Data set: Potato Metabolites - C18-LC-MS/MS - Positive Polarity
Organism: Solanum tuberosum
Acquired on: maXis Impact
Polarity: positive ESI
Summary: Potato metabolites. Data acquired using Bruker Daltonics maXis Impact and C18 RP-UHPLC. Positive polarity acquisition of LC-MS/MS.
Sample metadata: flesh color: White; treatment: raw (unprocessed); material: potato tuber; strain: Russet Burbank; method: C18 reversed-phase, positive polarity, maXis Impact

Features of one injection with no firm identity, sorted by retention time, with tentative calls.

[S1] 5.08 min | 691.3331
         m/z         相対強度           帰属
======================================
    163.0379          235
    177.0587          252   C13H7N+•
    220.0965          703 C12H14NO3+
    222.1106          373
    291.1696          305 C16H23N2O3+
    293.1871          240 C16H25N2O3+
    529.3044          355
    530.3069          172
    622.0262          448
    691.3326          999  precursor
Interpretation: Likely formula C37H43N3O9 ([M+NH4]+, ion C37H47N4O9+). Confidence 0.74.

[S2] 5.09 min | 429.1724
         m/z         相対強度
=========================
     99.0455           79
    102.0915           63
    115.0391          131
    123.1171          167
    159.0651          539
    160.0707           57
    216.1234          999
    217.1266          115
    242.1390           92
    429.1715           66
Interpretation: Low-mass fragments fit 123.1171 C9H15+, 115.0391 C5H7O3+.

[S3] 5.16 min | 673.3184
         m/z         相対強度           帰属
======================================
    129.0993          126
    159.0909          615  C10H11N2+
    197.1269          138
    215.1407          155 C10H19N2O3+
    229.1535          181 C11H21N2O3+
    243.1326          147 C11H19N2O4+
    245.1136          999 C10H17N2O5+
    297.0863          156 C16H13N2O4+
    431.1917          149 C21H27N4O6+
    431.2302          131
Interpretation: Ion formula probably C37H45N4O8+. This ion alone may not settle the call. Confidence 0.60.

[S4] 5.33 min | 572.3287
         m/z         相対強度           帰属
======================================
     86.0970          286    C5H12N+
    104.0526          320
    129.0988          236
    136.0755          219   C8H10NO+
    187.1434          298 C9H19N2O2+
    217.1195          999 C9H17N2O4+
    218.1197          362
    225.1220          567
    240.1315          191 C6H18N5O5+
    243.1324          227
Interpretation: Likely formula C26H45N5O9 ([M+H]+, ion C26H46N5O9+). Likely class: Polypeptides. A better scan would help confirm this. Confidence 0.76.

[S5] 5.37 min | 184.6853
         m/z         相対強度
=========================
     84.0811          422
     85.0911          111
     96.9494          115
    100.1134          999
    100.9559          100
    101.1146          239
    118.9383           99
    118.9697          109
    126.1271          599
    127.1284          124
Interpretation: Not annotated.

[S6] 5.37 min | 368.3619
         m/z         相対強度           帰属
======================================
     91.0529           66
    100.1113          999    C6H14N+
    101.1131          109
    126.1274          138    C8H16N+
    147.1117           60
    191.1448           88
    216.2466          103
    278.2518           88
    324.3008           76 C19H38N3O+ (C3H8 lost)
    368.3616          727  precursor
Interpretation: Ion formula probably C22H46N3O+. A better scan would help confirm this. Confidence 0.72.
Chance of each structure for C22H45N3O [M+H]+: C=CCCCCCCCC(=O)N(CCCCN(C)C)CCCCN(C)C (in silico), p=0.13 | not listed, p=0.87

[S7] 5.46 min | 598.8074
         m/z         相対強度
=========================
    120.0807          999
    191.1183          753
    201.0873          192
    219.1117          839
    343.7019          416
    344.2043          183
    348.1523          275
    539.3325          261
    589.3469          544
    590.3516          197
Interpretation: Low-mass fragments fit 120.0807 C8H10N+. Often a marker: 120.0807 (phenylalanine immonium); isomers are possible.

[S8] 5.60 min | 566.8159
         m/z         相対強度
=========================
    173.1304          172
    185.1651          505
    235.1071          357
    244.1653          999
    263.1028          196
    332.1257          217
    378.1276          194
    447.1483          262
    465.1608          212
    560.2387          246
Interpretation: Not annotated.

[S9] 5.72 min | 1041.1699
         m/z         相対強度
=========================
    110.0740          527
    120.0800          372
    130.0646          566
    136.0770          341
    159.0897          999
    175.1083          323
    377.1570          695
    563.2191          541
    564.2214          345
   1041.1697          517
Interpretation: Low-mass fragments fit 136.0770 C8H10NO+. Often a marker: 136.0770 (tyrosine immonium); isomers are possible.

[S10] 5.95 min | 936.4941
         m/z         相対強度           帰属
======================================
    110.0719           14
    227.0987           13
    732.4243           16 C37H64O14+•
    763.4306           22 C41H63O13+
    892.5016          124 C47H74NO15+ (CO2 lost)
    893.5068           64
    894.5136           55
    895.5099           13
    934.5203           13
    936.4919          999  precursor
Interpretation: Ion formula probably C48H74NO17+. This ion alone may not settle the call. Confidence 0.79.

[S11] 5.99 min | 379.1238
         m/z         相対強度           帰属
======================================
     85.0279          230    C4H5O2+
     95.0493          218     C6H7O+
    105.0166          221
    107.0535          179
    111.0446          999    C6H7O2+
    125.0589          161    C7H9O2+
    129.0537          375    C6H9O3+
    153.0554          283    C8H9O3+
    179.0695          140  C10H11O3+
    213.0731          166
Interpretation: Ion formula probably C15H23O11+. Confidence 0.61.

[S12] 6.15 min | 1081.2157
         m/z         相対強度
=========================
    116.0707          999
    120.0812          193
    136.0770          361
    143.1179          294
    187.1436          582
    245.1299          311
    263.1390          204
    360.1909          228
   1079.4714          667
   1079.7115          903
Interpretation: Low-mass fragments fit 136.0770 C8H10NO+, 120.0812 C8H10N+, 116.0707 C5H10NO2+. Often a marker: 136.0770 (tyrosine immonium), 120.0812 (phenylalanine immonium); isomers are possible.

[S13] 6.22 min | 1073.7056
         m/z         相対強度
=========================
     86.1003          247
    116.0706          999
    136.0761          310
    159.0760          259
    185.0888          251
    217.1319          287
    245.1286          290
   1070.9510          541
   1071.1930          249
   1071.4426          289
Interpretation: Low-mass fragments fit 159.0760 C6H11N2O3+, 116.0706 C5H10NO2+.

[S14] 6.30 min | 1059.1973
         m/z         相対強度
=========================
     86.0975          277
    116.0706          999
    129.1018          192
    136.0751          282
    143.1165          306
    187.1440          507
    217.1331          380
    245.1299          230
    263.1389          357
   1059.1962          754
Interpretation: Low-mass fragments fit 116.0706 C5H10NO2+, 86.0975 C5H12N+. Often a marker: 86.0975 (leucine or isoleucine immonium); isomers are possible.

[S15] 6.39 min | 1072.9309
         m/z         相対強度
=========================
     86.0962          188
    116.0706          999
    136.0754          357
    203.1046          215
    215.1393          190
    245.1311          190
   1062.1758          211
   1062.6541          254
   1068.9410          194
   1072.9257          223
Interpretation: Low-mass fragments fit 116.0706 C5H10NO2+, 86.0962 C5H12N+. Often a marker: 86.0962 (leucine or isoleucine immonium); isomers are possible.

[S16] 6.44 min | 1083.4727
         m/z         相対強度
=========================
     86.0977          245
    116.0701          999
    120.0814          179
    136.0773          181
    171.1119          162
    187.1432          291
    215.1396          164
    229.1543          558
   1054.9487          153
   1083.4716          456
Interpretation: Low-mass fragments fit 120.0814 C8H10N+, 116.0701 C5H10NO2+. Often a marker: 120.0814 (phenylalanine immonium); isomers are possible.

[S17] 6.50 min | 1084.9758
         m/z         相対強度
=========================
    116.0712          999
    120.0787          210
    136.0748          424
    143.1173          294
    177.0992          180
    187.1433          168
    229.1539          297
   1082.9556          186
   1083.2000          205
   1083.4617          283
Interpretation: Low-mass fragments fit 116.0712 C5H10NO2+.

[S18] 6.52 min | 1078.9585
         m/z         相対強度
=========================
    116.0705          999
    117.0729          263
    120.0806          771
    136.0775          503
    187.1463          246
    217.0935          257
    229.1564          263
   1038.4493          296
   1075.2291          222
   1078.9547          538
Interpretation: Low-mass fragments fit 120.0806 C8H10N+, 116.0705 C5H10NO2+. Often a marker: 120.0806 (phenylalanine immonium); isomers are possible.

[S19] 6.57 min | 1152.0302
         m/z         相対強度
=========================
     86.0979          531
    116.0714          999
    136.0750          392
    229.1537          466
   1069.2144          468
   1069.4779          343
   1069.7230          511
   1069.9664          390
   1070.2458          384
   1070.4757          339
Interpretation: Low-mass fragments fit 116.0714 C5H10NO2+.

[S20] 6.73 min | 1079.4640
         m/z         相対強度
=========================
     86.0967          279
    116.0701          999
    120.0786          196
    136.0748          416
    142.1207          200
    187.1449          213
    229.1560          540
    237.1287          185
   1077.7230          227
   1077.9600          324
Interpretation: Low-mass fragments fit 116.0701 C5H10NO2+, 86.0967 C5H12N+. Often a marker: 86.0967 (leucine or isoleucine immonium); isomers are possible.

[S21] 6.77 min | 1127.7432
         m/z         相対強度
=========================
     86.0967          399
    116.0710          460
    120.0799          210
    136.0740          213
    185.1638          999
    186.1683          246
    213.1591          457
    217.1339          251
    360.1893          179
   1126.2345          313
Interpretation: Low-mass fragments fit 116.0710 C5H10NO2+, 86.0967 C5H12N+. Often a marker: 86.0967 (leucine or isoleucine immonium); isomers are possible.

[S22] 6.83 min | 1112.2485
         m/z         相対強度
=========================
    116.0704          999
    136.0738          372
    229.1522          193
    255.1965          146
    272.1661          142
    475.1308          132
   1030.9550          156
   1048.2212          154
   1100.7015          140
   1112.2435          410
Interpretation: Low-mass fragments fit 116.0704 C5H10NO2+.

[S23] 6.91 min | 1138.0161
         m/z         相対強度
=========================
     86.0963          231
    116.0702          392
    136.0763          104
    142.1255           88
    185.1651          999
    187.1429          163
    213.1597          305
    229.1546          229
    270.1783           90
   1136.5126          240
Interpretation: Low-mass fragments fit 116.0702 C5H10NO2+, 86.0963 C5H12N+. Often a marker: 86.0963 (leucine or isoleucine immonium); isomers are possible.

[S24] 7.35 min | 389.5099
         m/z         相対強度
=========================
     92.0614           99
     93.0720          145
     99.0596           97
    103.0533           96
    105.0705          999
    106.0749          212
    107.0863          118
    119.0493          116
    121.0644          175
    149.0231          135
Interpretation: Low-mass fragments fit 107.0863 C8H11+, 105.0705 C8H9+.

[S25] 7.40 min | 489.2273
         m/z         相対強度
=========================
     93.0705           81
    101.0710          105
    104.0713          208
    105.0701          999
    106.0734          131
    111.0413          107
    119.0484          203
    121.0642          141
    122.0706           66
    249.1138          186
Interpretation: Low-mass fragments fit 105.0701 C8H9+, 104.0713 C4H10NO2+, 101.0710 C4H9N2O+, 93.0705 C7H9+.

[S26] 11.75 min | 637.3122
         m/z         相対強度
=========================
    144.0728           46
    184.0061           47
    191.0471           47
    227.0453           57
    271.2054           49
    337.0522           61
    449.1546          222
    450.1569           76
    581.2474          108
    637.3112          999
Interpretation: Mass differences fit C4H8 to 581.2474.
